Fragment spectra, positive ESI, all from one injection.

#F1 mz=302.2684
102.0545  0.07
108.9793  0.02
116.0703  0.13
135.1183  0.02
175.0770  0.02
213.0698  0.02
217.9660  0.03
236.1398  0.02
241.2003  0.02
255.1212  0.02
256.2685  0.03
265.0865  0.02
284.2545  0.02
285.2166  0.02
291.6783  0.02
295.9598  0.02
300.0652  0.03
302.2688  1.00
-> Composition C17H36NO3+; not identified further. tR 358 s.

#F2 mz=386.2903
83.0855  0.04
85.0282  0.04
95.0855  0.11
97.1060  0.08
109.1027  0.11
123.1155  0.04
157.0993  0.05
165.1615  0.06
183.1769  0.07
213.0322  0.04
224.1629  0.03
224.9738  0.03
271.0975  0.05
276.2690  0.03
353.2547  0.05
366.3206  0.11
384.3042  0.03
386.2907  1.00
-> Ion formula probably C21H40NO5+. A better scan would help confirm this. tR 328 s.

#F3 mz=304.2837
104.0723  0.01
113.0582  0.01 = C6H9O2+ (C11H29NO lost)
122.0797  0.02 = C4H12NO3+ (C13H26 lost)
256.2630  0.22 = C16H34NO+ (CH4O2 lost)
257.2657  0.01
293.1777  0.01
302.2674  0.06
304.2837  1.00 = C17H38NO3+ (precursor)
-> Ion formula probably C17H38NO3+. Likely class: Organonitrogen compounds. (p = 0.68). tR 353 s.
Ranked candidates: N,N-bis(2-hydroxyethyl)tridecan-1-amine oxide, CCCCCCCCCCCCC[N+]([O-])(CCO)CCO as [M+H]+, p=0.08; tris(hydroxymethyl)-tetradecylazanium, CCCCCCCCCCCCCC[N+](CO)(CO)CO as [M]+, p=0.06; something else, p=0.86

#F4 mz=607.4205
119.0829  0.13
121.0988  0.11
161.1332  0.13
175.1464  0.27 = C13H19+
177.1617  0.13
189.1607  0.12
201.1612  0.11
205.1583  0.11 = C14H21O+
207.1662  0.13
215.1781  0.10 = C16H23+
219.1741  0.09 = C15H23O+
421.3451  0.41
439.3554  0.85 = C30H47O2+ (C5H12O6 lost)
440.3560  0.23
457.3680  1.00 = C30H49O3+ (C5H10O5 lost)
458.3736  0.29
571.4089  0.11
604.3806  0.10
-> Ion formula probably C35H59O8+. A better scan would help confirm this. (p = 0.83). tR 341 s.
Ranked candidates for C35H58O8 [M+H]+: CC1(C)CC2C3=CCC4C5(C)CCC(O)C(C)(CO)C5CCC4(C)C3(C)CCC2(C)C(OC2OCC(O)C(O)C2O)C1O, p=0.15; CC1(C)CC2C3=CCC4C5(C)CCC(O)C(C)(C)C5CCC4(C)C3(C)CCC2(COC2OC(CO)C(O)C2O)C(O)C1O, p=0.03; something else, p=0.82

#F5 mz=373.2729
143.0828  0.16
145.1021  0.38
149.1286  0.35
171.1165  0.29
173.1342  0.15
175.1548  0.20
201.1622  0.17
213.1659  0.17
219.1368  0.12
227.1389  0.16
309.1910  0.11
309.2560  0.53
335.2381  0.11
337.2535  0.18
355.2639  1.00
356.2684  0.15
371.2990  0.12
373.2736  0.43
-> Composition C24H37O3+; not identified further. tR 356 s.

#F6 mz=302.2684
81.0704  0.02 = C6H9+
102.0532  0.08
103.0579  0.02
112.1189  0.02
116.0697  0.29 = C5H10NO2+ (C12H26O lost)
117.0738  0.03
125.0956  0.02 = C8H13O+ (C9H23NO2 lost)
211.0666  0.02
215.1780  0.02
220.0255  0.02
224.2264  0.05
228.0179  0.02
256.1598  0.02
269.1464  0.02
273.1004  0.02
285.2269  0.02
293.1731  0.02
302.2678  1.00 = C17H36NO3+ (precursor)
-> Ion formula probably C17H36NO3+. (p = 0.87). tR 359 s.
Ranked candidates for C17H32O3 [M+NH4]+: 2-tetradecyloxirane-2-carboxylic acid, CCCCCCCCCCCCCCC1(C(=O)O)CO1, p=0.10; something else, p=0.90

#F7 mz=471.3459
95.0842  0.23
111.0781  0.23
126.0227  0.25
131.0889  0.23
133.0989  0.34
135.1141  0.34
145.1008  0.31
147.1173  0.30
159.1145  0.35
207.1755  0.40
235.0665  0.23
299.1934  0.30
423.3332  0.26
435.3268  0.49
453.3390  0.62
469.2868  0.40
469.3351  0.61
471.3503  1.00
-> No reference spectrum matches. No confident formula. Fragments with one fitting formula: 145.1008 C11H13+, 95.0842 C7H11+. tR 335 s.

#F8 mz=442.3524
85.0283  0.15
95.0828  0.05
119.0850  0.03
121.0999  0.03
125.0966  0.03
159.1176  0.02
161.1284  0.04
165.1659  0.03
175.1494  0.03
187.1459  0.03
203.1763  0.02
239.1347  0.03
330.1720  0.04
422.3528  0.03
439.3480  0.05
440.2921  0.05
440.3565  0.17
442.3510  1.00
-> Ion formula probably C25H48NO5+. A better scan would help confirm this. tR 350 s.

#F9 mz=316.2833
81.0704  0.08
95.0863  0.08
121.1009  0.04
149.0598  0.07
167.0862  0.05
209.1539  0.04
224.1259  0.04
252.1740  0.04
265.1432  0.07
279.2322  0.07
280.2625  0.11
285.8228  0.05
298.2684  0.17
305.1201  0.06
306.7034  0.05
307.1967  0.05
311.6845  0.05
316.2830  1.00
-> Ion formula probably C18H38NO3+. tR 352 s.

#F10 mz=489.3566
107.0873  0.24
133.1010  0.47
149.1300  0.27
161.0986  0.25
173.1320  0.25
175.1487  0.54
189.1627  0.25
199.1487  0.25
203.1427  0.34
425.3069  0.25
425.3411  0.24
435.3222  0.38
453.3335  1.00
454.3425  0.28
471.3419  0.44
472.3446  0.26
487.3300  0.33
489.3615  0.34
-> C30H49O5+; most likely C30H48O5 as [M+H]+. No structure assigned. tR 332 s.

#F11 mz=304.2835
86.0616  0.02
88.0732  0.02
107.0688  0.02 = C4H11O3+ (C13H27N lost)
113.0566  0.02
118.0848  0.03 = C5H12NO2+ (C12H26O lost)
121.1000  0.03 = C9H13+ (C8H25NO3 lost)
122.0807  0.03 = C4H12NO3+ (C13H26 lost)
205.1339  0.02
240.1438  0.02
256.2633  0.36 = C16H34NO+ (CH4O2 lost)
257.2364  0.02
257.2682  0.08
263.7472  0.02
278.9437  0.02
286.2748  0.02
287.2047  0.05
302.2660  0.06
304.2835  1.00 = C17H38NO3+ (precursor)
-> C17H38NO3+; most likely C17H37NO3 as [M+H]+. No structure assigned. (p = 0.78). tR 355 s.

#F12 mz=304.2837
88.0736  0.02
108.0528  0.01
122.0809  0.05 = C4H12NO3+ (C13H26 lost)
123.0780  0.01
164.0166  0.01
170.1513  0.01
241.0937  0.01
256.2626  0.29 = C16H34NO+ (CH4O2 lost)
257.2679  0.06
259.1643  0.01
284.1508  0.01
286.2766  0.05
287.1812  0.01
289.8647  0.02
302.2673  0.04
304.2834  1.00 = C17H38NO3+ (precursor)
-> C17H38NO3+; most likely C17H37NO3 as [M+H]+. No structure assigned. A better scan would help confirm this. (p = 0.72). tR 352 s.

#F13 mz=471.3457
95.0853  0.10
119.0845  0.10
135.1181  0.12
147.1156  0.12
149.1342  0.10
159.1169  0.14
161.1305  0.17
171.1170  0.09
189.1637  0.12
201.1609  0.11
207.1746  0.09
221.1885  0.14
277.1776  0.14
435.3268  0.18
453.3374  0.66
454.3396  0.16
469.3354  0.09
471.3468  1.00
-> Composition C30H47O4+; not identified further. tR 338 s.

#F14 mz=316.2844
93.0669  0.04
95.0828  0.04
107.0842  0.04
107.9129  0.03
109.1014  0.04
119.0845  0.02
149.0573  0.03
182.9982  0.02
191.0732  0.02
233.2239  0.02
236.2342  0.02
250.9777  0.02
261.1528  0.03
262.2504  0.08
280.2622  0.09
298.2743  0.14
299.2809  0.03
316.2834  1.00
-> Ion formula probably C18H38NO3+. tR 357 s.

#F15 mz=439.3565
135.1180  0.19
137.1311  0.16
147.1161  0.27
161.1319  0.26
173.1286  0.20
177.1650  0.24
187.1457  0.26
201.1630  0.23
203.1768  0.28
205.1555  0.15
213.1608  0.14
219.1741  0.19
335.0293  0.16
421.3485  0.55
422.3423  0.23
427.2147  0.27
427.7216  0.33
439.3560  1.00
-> Composition C30H47O2+; not identified further. tR 338 s.

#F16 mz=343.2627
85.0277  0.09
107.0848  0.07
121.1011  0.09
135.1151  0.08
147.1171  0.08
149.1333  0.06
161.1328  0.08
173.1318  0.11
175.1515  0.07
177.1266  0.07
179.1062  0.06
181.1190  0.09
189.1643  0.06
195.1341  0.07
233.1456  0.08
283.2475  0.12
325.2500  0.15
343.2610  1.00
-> Composition C23H35O2+; not identified further. tR 352 s.

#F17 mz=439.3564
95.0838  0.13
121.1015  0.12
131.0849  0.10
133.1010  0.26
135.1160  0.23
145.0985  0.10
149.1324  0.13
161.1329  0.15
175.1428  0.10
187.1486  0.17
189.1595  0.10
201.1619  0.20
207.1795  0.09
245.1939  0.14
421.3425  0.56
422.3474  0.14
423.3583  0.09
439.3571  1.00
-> Composition C30H47O2+; not identified further. tR 340 s.

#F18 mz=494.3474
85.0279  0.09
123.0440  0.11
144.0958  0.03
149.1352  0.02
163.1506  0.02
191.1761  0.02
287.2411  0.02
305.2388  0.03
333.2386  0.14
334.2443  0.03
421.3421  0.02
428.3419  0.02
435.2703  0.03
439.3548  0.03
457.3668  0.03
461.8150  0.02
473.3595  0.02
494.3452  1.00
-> Ion formula probably C28H48NO6+. tR 349 s.

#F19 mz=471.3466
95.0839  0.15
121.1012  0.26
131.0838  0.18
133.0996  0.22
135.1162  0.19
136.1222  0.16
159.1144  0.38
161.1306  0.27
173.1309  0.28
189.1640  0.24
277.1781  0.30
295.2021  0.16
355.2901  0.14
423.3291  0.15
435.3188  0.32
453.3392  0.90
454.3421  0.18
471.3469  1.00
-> Composition C30H47O4+; not identified further. tR 340 s.

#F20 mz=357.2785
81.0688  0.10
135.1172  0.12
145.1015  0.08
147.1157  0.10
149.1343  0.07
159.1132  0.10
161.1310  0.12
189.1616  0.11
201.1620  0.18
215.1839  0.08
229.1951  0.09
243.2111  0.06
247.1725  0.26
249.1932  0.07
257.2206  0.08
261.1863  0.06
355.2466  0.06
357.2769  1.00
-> Composition C24H37O2+; not identified further. tR 329 s.

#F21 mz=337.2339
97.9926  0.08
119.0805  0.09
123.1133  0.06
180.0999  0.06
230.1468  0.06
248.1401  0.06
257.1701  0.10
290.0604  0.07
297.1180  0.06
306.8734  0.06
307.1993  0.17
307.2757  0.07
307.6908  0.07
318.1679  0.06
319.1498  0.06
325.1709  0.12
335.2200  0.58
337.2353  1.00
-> Ion formula probably C18H34NaO4+. Another ion of the same compound would help confirm this. tR 350 s.

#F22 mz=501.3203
149.0964  0.08
159.1159  0.07 = C12H15+
185.1330  0.08
203.1445  0.07
221.1525  0.09 = C14H21O2+
231.1349  0.07
341.2141  0.09
437.3016  0.27 = C29H41O3+ (CH2O2 + H2O lost)
438.3055  0.09
455.3192  0.24
456.3141  0.07
465.2989  0.42 = C30H41O4+ (2 H2O lost)
483.3107  1.00 = C30H43O5+ (H2O lost)
484.3106  0.34
485.3094  0.09
487.3355  0.06
499.3100  0.07
501.3199  0.74 = C30H45O6+ (precursor)
-> Composition C30H45O6+; not identified further. A better scan would help confirm this. (p = 0.96). tR 352 s.

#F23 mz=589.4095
95.0850  0.09 = C7H11+
135.1154  0.07 = C10H15+
149.1321  0.08 = C11H17+
161.1323  0.07 = C12H17+
163.1481  0.07 = C12H19+
177.1626  0.06 = C13H21+
189.1625  0.06 = C14H21+
199.1493  0.07
201.1629  0.08 = C15H21+
219.1714  0.09
245.1890  0.09 = C17H25O+
421.3470  0.66
422.3497  0.24
423.3640  0.11
439.3558  1.00 = C30H47O2+ (C5H10O5 lost)
440.3609  0.27
457.3693  0.08
571.3974  0.07 = C35H55O6+ (H2O lost)
-> C35H57O7+; most likely C35H56O7 as [M+H]+. No structure assigned. (p = 0.74). tR 338 s.

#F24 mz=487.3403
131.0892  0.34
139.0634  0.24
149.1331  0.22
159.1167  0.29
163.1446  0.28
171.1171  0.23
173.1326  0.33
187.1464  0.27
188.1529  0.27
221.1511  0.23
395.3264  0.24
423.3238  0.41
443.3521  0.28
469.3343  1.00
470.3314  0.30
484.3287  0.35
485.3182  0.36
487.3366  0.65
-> Composition C30H47O5+; not identified further. Some main peaks are unassigned, so the spectrum may be mixed. tR 358 s.

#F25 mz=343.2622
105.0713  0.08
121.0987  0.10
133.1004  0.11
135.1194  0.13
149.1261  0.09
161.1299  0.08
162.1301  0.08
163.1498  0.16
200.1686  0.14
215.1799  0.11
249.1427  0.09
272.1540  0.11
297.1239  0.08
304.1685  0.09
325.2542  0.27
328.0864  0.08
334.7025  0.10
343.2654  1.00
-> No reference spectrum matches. No confident formula. Fragments with one fitting formula: 133.1004 C10H13+. tR 354 s.

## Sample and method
Source: Mus musculus
MS platform: maXis
Run details: material: feces; treatment: Streptococcus with saline
Data set: CalTech murine model autism study
